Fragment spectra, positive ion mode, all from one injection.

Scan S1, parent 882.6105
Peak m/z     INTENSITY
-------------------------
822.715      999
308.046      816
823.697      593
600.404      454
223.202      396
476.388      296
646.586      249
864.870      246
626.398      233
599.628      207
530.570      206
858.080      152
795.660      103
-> Tentative composition C45H89NO13P+. Retention time: 1138 s.

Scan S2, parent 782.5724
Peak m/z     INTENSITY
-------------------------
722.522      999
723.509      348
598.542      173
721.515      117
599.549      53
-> Tentative composition C44H81NO8P+. This scan alone may not settle the call. Retention time: 1131 s.

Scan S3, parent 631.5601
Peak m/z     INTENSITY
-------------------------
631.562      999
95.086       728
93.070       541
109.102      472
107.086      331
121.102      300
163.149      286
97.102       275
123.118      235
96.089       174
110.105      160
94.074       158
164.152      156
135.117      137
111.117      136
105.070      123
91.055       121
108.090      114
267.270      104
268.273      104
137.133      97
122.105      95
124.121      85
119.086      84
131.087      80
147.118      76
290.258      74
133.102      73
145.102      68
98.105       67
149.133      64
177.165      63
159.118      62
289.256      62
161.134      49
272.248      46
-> Small ions: 163.149 C12H19+, 161.134 C12H17+, 159.118 C12H15+, 149.133 C11H17+, 147.118 C11H15+, 145.102 C11H13+, 137.133 C10H17+, 135.117 C10H15+, 133.102 C10H13+, 131.087 C10H11+, 123.118 C9H15+, 121.102 C9H13+, 119.086 C9H11+, 111.117 C8H15+, 109.102 C8H13+, 107.086 C8H11+, 105.070 C8H9+, 97.102 C7H13+, 95.086 C7H11+, 93.070 C7H9+, 91.055 C7H7+. Commonly read as 91.055 (benzyl or tropylium), though other structures fit. No formula scored well. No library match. Retention time: 1086 s.

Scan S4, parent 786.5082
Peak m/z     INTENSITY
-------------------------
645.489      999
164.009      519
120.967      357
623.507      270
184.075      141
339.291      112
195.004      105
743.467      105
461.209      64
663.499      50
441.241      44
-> Tentative composition C43H74NNaO8P+. Likely class: Glycerophospholipids. Estimated probability 0.80. Retention time: 1096 s.
Assigned peaks: m/z 164.009 C2H8NNaO4P+; m/z 195.004 C3H9NaO6P+; m/z 339.291 C21H39O3+; m/z 441.241 C21H39NaO6P+; m/z 461.209 C23H35NaO6P+; m/z 623.507 C41H67O4+; m/z 645.489 C41H66NaO4+; m/z 743.467 C41H69NaO8P+ (C2H5N lost)

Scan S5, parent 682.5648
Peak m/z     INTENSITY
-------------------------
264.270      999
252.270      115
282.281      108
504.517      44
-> Likely the lipid HexCer 34:1;O2 (C40H77NO8, [M+H-H2O]+). Estimated probability 0.81. Retention time: 1154 s.
Assigned peaks: m/z 252.270 C17H34N+; m/z 264.270 C18H34N+; m/z 282.281 C18H36NO+; m/z 504.517 C34H66NO+

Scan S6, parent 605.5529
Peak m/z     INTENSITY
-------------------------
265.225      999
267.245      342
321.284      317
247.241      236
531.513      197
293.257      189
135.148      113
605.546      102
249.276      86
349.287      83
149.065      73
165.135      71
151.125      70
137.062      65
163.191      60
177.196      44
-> Ion formula C39H73O4+; adduct and structure open. This scan alone may not settle the call. Much of the strong signal is not assigned to this ion. Retention time: 1123 s.

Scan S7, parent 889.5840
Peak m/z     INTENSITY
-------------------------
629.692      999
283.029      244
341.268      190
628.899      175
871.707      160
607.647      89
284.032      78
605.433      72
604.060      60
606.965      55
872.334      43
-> Tentative composition C47H86O13P+. This scan alone may not settle the call. Much of the strong signal is not assigned to this ion. Retention time: 1119 s.

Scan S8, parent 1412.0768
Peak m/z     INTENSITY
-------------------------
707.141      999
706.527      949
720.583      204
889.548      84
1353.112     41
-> Tentative composition C76H153N2O16P2+. This ion alone may not settle the call. Much of the strong signal is not assigned to this ion. Retention time: 1102 s.

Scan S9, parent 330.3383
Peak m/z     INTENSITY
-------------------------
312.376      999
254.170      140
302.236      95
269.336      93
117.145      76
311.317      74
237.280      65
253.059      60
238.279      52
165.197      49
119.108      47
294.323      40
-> Tentative composition C20H44NO2+. Much of the strong signal is not assigned to this ion. Retention time: 1089 s.

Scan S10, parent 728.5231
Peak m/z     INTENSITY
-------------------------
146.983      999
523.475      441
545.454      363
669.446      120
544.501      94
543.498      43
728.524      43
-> C38H76NNaO8P+; most likely C38H76NO8P as [M+Na]+. No structure assigned. Likely class: Glycerophospholipids. Estimated probability 0.90. Retention time: 1110 s.
Assigned peaks: m/z 146.983 C2H5NaO4P+; m/z 523.475 C33H63O4+; m/z 728.524 precursor

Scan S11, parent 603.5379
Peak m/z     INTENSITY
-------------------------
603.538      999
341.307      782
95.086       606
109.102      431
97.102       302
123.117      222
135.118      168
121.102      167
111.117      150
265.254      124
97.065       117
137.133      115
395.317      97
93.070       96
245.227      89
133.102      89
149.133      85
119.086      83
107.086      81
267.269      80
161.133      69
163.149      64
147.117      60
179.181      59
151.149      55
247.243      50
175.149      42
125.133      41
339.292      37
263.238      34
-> C39H71O4+; most likely C39H72O5 as [M+H-H2O]+. No structure assigned. Likely class: Glycerolipids. Estimated probability 0.88. Retention time: 1091 s.
Assigned peaks: m/z 93.070 C7H9+; m/z 95.086 C7H11+; m/z 97.065 C6H9O+; m/z 97.102 C7H13+; m/z 107.086 C8H11+; m/z 109.102 C8H13+; m/z 111.117 C8H15+; m/z 119.086 C9H11+; m/z 121.102 C9H13+; m/z 123.117 C9H15+; m/z 125.133 C9H17+; m/z 133.102 C10H13+; m/z 135.118 C10H15+; m/z 137.133 C10H17+; m/z 147.117 C11H15+; m/z 149.133 C11H17+; m/z 151.149 C11H19+; m/z 161.133 C12H17+; m/z 163.149 C12H19+; m/z 175.149 C13H19+; m/z 179.181 C13H23+; m/z 245.227 C18H29+; m/z 247.243 C18H31+; m/z 263.238 C18H31O+; m/z 265.254 C18H33O+; m/z 267.269 C18H35O+; m/z 339.292 C21H39O3+; m/z 341.307 C21H41O3+; m/z 395.317 C24H43O4+; m/z 603.538 precursor

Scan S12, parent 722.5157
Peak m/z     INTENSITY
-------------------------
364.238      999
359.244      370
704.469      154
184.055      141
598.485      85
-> Tentative composition C41H73NO7P+. This scan alone may not settle the call. Retention time: 1149 s.

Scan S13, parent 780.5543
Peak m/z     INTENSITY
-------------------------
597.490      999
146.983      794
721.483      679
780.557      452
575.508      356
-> C42H80NNaO8P+; most likely C42H80NO8P as [M+Na]+. No structure assigned. Likely class: Glycerophospholipids. Estimated probability 0.83. Retention time: 1131 s.
Assigned peaks: m/z 146.983 C2H5NaO4P+; m/z 575.508 C37H67O4+; m/z 721.483 C39H71NaO8P+ (C3H9N lost); m/z 780.557 precursor

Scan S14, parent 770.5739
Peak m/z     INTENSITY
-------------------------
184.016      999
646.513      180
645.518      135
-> Tentative composition C43H81NO8P+. Likely class: Glycerophospholipids. Estimated probability 0.73. Retention time: 1103 s.
Assigned peaks: m/z 184.016 C7H7NO3P+; m/z 646.513 C40H71O4P+•

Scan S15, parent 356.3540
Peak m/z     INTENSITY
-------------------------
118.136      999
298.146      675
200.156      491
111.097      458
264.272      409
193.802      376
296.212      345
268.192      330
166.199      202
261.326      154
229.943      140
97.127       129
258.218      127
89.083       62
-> Tentative composition C22H46NO2+. Retention time: 1096 s.

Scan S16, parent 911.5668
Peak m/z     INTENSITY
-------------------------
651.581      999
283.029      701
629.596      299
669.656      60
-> Tentative composition C47H85NaO13P+. This scan alone may not settle the call. Retention time: 1086 s.

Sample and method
Sample origin: Homo sapiens
Instrument: LTQ Orbitrap Velos
Preparation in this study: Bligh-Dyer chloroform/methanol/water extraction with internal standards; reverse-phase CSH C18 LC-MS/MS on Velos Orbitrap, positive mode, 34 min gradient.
This injection: time: 48 h; treatment: viral protein orf9c plasmid; strain: HEK293T; material: cells
Project: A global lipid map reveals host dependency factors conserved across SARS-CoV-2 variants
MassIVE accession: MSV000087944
